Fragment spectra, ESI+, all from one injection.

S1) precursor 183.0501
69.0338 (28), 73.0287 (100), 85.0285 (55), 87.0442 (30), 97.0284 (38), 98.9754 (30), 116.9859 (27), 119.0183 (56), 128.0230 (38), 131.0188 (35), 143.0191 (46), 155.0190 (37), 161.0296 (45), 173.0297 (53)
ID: Precursor loses C2H4 to 155.0190. Low-mass fragments fit 73.0287 C3H5O2+. Retention time: 21 s.

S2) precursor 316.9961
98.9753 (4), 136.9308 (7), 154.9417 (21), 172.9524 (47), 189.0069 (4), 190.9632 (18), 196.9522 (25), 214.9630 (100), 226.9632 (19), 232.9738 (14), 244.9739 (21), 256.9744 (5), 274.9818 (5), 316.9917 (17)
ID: Reads as inorganic or metal-containing ion. Retention time: 21 s.

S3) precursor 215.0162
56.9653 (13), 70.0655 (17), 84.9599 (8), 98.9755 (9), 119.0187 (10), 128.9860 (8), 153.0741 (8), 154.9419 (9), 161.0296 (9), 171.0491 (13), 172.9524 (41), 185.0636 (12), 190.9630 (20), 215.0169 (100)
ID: Not annotated. Retention time: 22 s.

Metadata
Species: Homo sapiens
Acquired on: Q Exactive
Time: day 13
Clinical group: Staphylococcus aureus device infection
Treatment: bacteriophage therapy with antibiotics
Extract: ethanol-water (1:1)
Material: nasal cavity swab
Method: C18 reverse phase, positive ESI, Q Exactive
Study: Bacteriophage
MassIVE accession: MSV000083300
